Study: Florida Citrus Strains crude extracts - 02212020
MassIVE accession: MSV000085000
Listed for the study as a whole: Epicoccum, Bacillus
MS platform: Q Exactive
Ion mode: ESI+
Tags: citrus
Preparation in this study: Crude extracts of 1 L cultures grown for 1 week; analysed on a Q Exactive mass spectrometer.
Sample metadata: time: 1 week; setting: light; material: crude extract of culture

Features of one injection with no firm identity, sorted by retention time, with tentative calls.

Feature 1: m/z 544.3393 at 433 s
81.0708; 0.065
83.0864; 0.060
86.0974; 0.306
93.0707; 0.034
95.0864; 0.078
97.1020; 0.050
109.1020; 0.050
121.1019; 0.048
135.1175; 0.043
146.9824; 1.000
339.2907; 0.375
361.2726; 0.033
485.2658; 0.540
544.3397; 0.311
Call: Likely the lipid LPC 18:1 (C26H52NO7P, [M+Na]+). (p = 0.89)

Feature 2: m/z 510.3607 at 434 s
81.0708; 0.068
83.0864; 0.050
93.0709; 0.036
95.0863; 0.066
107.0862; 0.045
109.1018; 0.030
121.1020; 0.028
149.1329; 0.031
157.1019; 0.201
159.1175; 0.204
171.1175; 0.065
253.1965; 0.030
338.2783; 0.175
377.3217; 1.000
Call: Best ion formula, uncertain: C32H48NO4+. (p = 0.88)

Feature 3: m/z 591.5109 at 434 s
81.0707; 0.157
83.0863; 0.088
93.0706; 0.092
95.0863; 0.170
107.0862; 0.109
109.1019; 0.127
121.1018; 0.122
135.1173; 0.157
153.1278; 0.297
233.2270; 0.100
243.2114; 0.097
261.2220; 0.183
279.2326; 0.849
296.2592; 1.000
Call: Best ion formula, uncertain: C36H67N2O4+. (p = 0.84)

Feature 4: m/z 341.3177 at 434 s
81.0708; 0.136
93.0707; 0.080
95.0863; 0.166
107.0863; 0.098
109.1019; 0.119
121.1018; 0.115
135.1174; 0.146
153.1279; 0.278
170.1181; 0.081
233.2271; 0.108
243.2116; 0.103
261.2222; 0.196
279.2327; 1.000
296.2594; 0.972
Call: C20H41N2O2+; most likely C20H40N2O2 as [M+H]+. No structure assigned. A better scan would help confirm this. (p = 0.75).
Possible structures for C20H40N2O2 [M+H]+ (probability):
N-Acetyl-Myristoyl-Putrescine, CCCCCCCCCCCCCC(=O)NCCCCNC(C)=O (in silico), p=0.07
none of these, p=0.93

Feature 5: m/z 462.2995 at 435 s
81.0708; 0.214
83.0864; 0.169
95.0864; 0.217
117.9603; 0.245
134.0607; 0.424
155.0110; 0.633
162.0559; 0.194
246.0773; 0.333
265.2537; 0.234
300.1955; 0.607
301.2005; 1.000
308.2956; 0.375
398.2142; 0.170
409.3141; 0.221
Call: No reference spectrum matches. Formula: undetermined. Fragments with one fitting formula: 95.0864 C7H11+, 83.0864 C6H11+, 81.0708 C6H9+.

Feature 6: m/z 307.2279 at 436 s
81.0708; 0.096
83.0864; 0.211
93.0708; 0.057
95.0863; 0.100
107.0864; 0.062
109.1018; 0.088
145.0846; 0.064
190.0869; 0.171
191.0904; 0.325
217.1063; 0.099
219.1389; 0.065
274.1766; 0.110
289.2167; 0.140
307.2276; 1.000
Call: Ion formula C19H31O3+; adduct and structure open. (p = 0.99).
Possible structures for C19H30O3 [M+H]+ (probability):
Oxandrolone, CC12COC(=O)CC1CCC1C2CCC2(C)C1CCC2(C)O, p=0.07
CC1(O)CCCC2(C)C1CCC13CC(CCC12)C(C(=O)O)C3, p=0.06
CC(CCC1=CC(=O)CC2C(C)(C)CCCC12C)CC(=O)O, p=0.04
none of these, p=0.83

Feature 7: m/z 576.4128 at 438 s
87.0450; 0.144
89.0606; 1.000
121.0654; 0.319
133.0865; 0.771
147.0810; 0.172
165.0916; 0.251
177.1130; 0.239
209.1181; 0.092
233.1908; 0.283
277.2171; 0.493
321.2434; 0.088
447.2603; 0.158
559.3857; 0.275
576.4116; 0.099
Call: Tentatively Anapoe-X-114, CC(C)(C)CC(C)(C)c1ccc(OCCOCCOCCOCCOCCOCCOCCOCCO)cc1 (C30H54O9, [M+NH4]+). (p = 0.53).
Possible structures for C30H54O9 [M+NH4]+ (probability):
Anapoe-X-114, CC(C)(C)CC(C)(C)c1ccc(OCCOCCOCCOCCOCCOCCOCCOCCO)cc1, p=0.53
CCCCCCCCc1ccc(OCCOCCOCCOCCOCCOCCOCCOCCO)cc1, p=0.11
none of these, p=0.36

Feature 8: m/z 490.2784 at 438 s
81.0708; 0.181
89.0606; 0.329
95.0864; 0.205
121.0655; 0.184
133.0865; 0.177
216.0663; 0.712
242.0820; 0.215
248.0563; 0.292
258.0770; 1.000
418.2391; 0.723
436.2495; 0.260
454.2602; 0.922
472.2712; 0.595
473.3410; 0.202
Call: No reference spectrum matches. Candidate ion formulas, none certain: C20H45NO10P+, score 0.45; C25H41NNaO7+, score 0.38. Fragments with one fitting formula: 133.0865 C6H13O3+, 121.0655 C8H9O+, 95.0864 C7H11+, 89.0606 C4H9O2+, 81.0708 C6H9+. Often a marker: 133.0865 (polyethylene glycol unit), 89.0606 (polyethylene glycol unit); isomers are possible.

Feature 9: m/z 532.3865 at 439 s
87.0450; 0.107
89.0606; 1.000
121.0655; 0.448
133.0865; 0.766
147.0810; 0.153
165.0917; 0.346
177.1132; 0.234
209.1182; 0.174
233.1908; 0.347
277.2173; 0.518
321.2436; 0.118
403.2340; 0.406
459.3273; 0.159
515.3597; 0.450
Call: Likely CC(C)(C)CC(C)(C)c1ccc(OCCOCCOCCOCCOCCOCCOCCO)cc1 (C28H50O8, [M+NH4]+). Likely class: Benzene and substituted derivatives. (p = 0.78).
Possible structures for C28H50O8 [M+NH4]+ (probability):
CC(C)(C)CC(C)(C)c1ccc(OCCOCCOCCOCCOCCOCCOCCO)cc1, p=0.78
none of these, p=0.22

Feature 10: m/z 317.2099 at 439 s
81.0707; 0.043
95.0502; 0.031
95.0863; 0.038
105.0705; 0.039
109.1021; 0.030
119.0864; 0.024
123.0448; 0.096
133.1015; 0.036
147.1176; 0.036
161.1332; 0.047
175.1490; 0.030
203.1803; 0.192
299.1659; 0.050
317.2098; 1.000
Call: C18H30NaO3+; most likely C18H30O3 as [M+Na]+. No structure assigned. Another ion of the same compound would help confirm this. (p = 0.89)

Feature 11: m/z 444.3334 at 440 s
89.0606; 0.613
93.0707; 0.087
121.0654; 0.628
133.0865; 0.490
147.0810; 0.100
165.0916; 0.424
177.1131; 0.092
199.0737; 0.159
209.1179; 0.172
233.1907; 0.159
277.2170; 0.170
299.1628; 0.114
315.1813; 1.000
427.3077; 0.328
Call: Likely CC(C)(C)CC(C)(C)c1ccc(OCCOCCOCCOCCOCCO)cc1 (C24H42O6, [M+NH4]+). Likely class: Benzene and substituted derivatives. (p = 0.75).
Possible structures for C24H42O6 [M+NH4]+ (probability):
CC(C)(C)CC(C)(C)c1ccc(OCCOCCOCCOCCOCCO)cc1, p=0.75
none of these, p=0.25

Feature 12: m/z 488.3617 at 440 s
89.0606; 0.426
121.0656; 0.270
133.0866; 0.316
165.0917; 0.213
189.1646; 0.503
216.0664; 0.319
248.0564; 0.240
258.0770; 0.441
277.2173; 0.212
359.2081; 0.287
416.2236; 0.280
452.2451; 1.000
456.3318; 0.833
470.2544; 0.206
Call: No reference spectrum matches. Formula: undetermined. Fragments with one fitting formula: 133.0866 C6H13O3+, 121.0656 C8H9O+, 89.0606 C4H9O2+. Often a marker: 133.0866 (polyethylene glycol unit), 89.0606 (polyethylene glycol unit); isomers are possible.

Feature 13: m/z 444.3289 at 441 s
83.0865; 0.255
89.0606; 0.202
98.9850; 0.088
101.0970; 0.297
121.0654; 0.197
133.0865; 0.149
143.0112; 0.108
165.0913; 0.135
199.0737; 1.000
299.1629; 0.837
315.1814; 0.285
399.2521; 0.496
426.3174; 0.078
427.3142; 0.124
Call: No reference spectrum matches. Formula: undetermined. Fragments with one fitting formula: 133.0865 C6H13O3+, 121.0654 C8H9O+, 101.0970 C6H13O+, 89.0606 C4H9O2+, 83.0865 C6H11+. Often a marker: 89.0606 (polyethylene glycol unit); isomers are possible.

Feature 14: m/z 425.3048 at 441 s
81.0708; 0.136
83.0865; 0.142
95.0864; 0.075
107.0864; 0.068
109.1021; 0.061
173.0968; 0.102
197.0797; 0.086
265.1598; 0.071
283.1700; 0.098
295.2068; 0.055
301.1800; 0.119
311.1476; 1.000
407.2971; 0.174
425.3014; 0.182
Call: Best ion formula, uncertain: C28H41O3+. A better scan would help confirm this.

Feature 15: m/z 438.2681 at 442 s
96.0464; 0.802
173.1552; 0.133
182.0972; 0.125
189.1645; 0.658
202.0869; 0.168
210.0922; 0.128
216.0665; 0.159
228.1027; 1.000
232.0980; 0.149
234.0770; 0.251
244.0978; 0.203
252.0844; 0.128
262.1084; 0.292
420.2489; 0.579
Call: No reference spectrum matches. Formula: undetermined. Fragments with one fitting formula: 173.1552 C10H21O2+.

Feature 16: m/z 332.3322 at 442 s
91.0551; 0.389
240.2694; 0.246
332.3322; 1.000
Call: [M]+ of C23H42N: Benzyl-dimethyl-tetradecylammonium, CCCCCCCCCCCCCC[N+](C)(C)Cc1ccccc1, or an isomer much like it. Likely class: Benzene and substituted derivatives. (p = 0.97).
Possible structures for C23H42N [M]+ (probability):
Benzyl-dimethyl-tetradecylammonium, CCCCCCCCCCCCCC[N+](C)(C)Cc1ccccc1, p=0.97
none of these, p=0.03

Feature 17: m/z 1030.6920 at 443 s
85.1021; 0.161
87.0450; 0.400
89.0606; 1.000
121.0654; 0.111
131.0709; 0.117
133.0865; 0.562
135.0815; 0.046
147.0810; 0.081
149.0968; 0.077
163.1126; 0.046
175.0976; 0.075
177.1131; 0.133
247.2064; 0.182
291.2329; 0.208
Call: Likely CCCCCCCCCc1ccc(OCCOCCOCCOCCOCCOCCOCCOCCOCCOCCOCCOCCOCCOCCOCCOCCOCCOCCO)cc1 (C51H96O19, [M+NH4]+). (p = 0.74).
Possible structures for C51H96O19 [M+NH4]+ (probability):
CCCCCCCCCc1ccc(OCCOCCOCCOCCOCCOCCOCCOCCOCCOCCOCCOCCOCCOCCOCCOCCOCCOCCO)cc1, p=0.74
none of these, p=0.26

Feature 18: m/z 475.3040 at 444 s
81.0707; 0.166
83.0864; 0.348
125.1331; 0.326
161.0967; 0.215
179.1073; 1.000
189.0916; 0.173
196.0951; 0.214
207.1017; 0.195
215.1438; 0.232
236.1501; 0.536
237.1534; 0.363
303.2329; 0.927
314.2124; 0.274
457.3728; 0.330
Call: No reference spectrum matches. Formula: undetermined. Fragments with one fitting formula: 125.1331 C9H17+, 83.0864 C6H11+, 81.0707 C6H9+.

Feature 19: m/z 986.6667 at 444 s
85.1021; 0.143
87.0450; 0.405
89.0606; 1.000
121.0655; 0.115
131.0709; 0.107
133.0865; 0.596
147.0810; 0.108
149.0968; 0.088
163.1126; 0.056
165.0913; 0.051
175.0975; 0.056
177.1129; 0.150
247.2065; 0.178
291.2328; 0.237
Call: Tentatively CCCCCCCCCc1ccc(OCCOCCOCCOCCOCCOCCOCCOCCOCCOCCOCCOCCOCCOCCOCCOCCOCCO)cc1 (C49H92O18, [M+NH4]+). (p = 0.60).
Possible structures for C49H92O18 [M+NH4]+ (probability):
CCCCCCCCCc1ccc(OCCOCCOCCOCCOCCOCCOCCOCCOCCOCCOCCOCCOCCOCCOCCOCCOCCO)cc1, p=0.60
none of these, p=0.40

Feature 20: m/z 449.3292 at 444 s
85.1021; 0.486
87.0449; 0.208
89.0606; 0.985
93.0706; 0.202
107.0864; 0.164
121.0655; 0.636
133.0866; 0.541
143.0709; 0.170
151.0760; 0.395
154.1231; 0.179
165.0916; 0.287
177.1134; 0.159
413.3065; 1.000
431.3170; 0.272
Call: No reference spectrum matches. Formula: undetermined. Fragments with one fitting formula: 143.0709 C7H11O3+, 133.0866 C6H13O3+, 121.0655 C8H9O+, 107.0864 C8H11+, 93.0706 C7H9+, 89.0606 C4H9O2+, 87.0449 C4H7O2+, 85.1021 C6H13+. Often a marker: 133.0866 (polyethylene glycol unit), 89.0606 (polyethylene glycol unit); isomers are possible.

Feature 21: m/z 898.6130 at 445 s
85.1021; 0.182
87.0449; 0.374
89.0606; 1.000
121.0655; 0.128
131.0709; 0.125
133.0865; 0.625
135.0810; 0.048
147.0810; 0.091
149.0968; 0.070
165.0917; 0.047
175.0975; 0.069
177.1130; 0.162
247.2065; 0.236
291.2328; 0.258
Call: [M+NH4]+ of C45H84O16; a weak lead is CCCCCCCCCc1ccc(OCCOCCOCCOCCOCCOCCOCCOCCOCCOCCOCCOCCOCCOCCOCCO)cc1 or something close to it. (p = 0.52).
Possible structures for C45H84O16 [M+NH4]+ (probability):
CCCCCCCCCc1ccc(OCCOCCOCCOCCOCCOCCOCCOCCOCCOCCOCCOCCOCCOCCOCCO)cc1, p=0.39
CCC(C)CCC(CC)c1ccc(OCCOCCOCCOCCOCCOCCOCCOCCOCCOCCOCCOCCOCCOCCOCCO)cc1, p=0.04
none of these, p=0.57

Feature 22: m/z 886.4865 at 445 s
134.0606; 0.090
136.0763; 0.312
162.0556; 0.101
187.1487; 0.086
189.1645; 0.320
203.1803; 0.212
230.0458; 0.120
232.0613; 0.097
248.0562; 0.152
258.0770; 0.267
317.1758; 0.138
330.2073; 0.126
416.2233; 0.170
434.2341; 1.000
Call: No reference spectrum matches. Formula: undetermined. Fragments with one fitting formula: 136.0763 C8H10NO+. Often a marker: 136.0763 (tyrosine immonium); isomers are possible.

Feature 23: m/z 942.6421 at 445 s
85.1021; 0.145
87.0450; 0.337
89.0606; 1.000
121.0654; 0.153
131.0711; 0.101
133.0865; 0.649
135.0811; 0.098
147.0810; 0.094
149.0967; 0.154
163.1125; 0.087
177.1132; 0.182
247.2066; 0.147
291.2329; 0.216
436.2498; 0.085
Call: [M+NH4]+ of C47H88O17; a weak lead is CCCCCCCCCc1ccc(OCCOCCOCCOCCOCCOCCOCCOCCOCCOCCOCCOCCOCCOCCOCCOCCO)cc1 or something close to it. (p = 0.52).
Possible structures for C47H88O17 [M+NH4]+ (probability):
CCCCCCCCCc1ccc(OCCOCCOCCOCCOCCOCCOCCOCCOCCOCCOCCOCCOCCOCCOCCOCCO)cc1, p=0.37
CCCCCCC(C)(C)c1ccc(OCCOCCOCCOCCOCCOCCOCCOCCOCCOCCOCCOCCOCCOCCOCCOCCO)cc1, p=0.07
CCCCCC(C)(CC)c1ccc(OCCOCCOCCOCCOCCOCCOCCOCCOCCOCCOCCOCCOCCOCCOCCOCCO)cc1, p=0.06
CCCC(C)(CC(C)C)c1ccc(OCCOCCOCCOCCOCCOCCOCCOCCOCCOCCOCCOCCOCCOCCOCCOCCO)cc1, p=0.06
none of these, p=0.44

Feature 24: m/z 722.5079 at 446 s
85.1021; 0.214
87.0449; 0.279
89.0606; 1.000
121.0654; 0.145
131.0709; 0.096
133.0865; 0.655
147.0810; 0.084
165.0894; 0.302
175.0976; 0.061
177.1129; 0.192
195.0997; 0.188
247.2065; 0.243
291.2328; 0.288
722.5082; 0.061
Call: [M+NH4]+ of C37H68O12; a weak lead is CCCCCCCCCc1ccc(OCCOCCOCCOCCOCCOCCOCCOCCOCCOCCOCCO)cc1 or something close to it. Likely class: Phenol ethers. (p = 0.52).
Possible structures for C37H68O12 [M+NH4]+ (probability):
CCCCCCCCCc1ccc(OCCOCCOCCOCCOCCOCCOCCOCCOCCOCCOCCO)cc1, p=0.34
CCCCCCC(C)(C)c1ccc(OCCOCCOCCOCCOCCOCCOCCOCCOCCOCCOCCO)cc1, p=0.09
CCC(C)CCC(CC)c1ccc(OCCOCCOCCOCCOCCOCCOCCOCCOCCOCCOCCO)cc1, p=0.04
none of these, p=0.53

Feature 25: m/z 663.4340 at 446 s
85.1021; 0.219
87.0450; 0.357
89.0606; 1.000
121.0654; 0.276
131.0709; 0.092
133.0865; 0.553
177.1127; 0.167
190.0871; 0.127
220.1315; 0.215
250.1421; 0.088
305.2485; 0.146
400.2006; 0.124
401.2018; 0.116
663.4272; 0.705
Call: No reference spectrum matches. Formula: undetermined. Fragments with one fitting formula: 133.0865 C6H13O3+, 131.0709 C6H11O3+, 121.0654 C8H9O+, 89.0606 C4H9O2+, 87.0450 C4H7O2+, 85.1021 C6H13+. Often a marker: 133.0865 (polyethylene glycol unit), 89.0606 (polyethylene glycol unit); isomers are possible.

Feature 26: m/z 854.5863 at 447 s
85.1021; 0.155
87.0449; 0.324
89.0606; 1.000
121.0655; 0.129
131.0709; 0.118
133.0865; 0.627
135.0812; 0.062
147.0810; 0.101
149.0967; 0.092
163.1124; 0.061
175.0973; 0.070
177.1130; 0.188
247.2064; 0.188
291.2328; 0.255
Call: [M+NH4]+ of C43H80O15; a weak lead is CCCCCCCCCc1ccc(OCCOCCOCCOCCOCCOCCOCCOCCOCCOCCOCCOCCOCCOCCO)cc1 or something close to it. (p = 0.52).
Possible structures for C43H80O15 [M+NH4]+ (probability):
CCCCCCCCCc1ccc(OCCOCCOCCOCCOCCOCCOCCOCCOCCOCCOCCOCCOCCOCCO)cc1, p=0.33
CCC(C)CCC(CC)c1ccc(OCCOCCOCCOCCOCCOCCOCCOCCOCCOCCOCCOCCOCCOCCO)cc1, p=0.06
CCCCCCC(C)(C)c1ccc(OCCOCCOCCOCCOCCOCCOCCOCCOCCOCCOCCOCCOCCOCCO)cc1, p=0.04
none of these, p=0.57

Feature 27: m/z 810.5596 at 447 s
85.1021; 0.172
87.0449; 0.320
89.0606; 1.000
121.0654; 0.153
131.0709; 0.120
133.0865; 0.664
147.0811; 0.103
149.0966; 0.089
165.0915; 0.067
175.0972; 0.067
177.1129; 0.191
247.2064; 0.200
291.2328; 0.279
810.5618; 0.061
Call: [M+NH4]+ of C41H76O14; a weak lead is CCCCCCCCCc1ccc(OCCOCCOCCOCCOCCOCCOCCOCCOCCOCCOCCOCCOCCO)cc1 or something close to it. Likely class: Phenol ethers. (p = 0.52).
Possible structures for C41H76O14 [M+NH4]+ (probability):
CCCCCCCCCc1ccc(OCCOCCOCCOCCOCCOCCOCCOCCOCCOCCOCCOCCOCCO)cc1, p=0.23
CCCCCCC(C)(C)c1ccc(OCCOCCOCCOCCOCCOCCOCCOCCOCCOCCOCCOCCOCCO)cc1, p=0.05
CCC(C)CCC(CC)c1ccc(OCCOCCOCCOCCOCCOCCOCCOCCOCCOCCOCCOCCOCCO)cc1, p=0.05
CCCCCC(C)(CC)c1ccc(OCCOCCOCCOCCOCCOCCOCCOCCOCCOCCOCCOCCOCCO)cc1, p=0.03
none of these, p=0.64

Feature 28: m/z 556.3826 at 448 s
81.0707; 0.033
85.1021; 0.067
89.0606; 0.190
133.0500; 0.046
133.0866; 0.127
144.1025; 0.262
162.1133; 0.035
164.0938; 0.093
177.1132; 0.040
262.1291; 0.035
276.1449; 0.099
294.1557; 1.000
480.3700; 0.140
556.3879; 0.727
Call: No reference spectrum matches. Formula: undetermined. Fragments with one fitting formula: 164.0938 C7H10N5+, 144.1025 C7H14NO2+, 133.0866 C6H13O3+, 89.0606 C4H9O2+, 85.1021 C6H13+. Often a marker: 89.0606 (polyethylene glycol unit); isomers are possible.

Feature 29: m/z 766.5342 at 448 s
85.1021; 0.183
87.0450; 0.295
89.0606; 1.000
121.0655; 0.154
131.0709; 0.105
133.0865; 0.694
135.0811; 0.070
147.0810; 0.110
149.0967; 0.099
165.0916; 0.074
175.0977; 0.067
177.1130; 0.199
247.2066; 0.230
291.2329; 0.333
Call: [M+NH4]+ of C39H72O13; a weak lead is CCCCCCCCCc1ccc(OCCOCCOCCOCCOCCOCCOCCOCCOCCOCCOCCOCCO)cc1 or something close to it. (p = 0.52).
Possible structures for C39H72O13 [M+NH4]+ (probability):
CCCCCCCCCc1ccc(OCCOCCOCCOCCOCCOCCOCCOCCOCCOCCOCCOCCO)cc1, p=0.33
CCCCCCC(C)(C)c1ccc(OCCOCCOCCOCCOCCOCCOCCOCCOCCOCCOCCOCCO)cc1, p=0.04
none of these, p=0.63
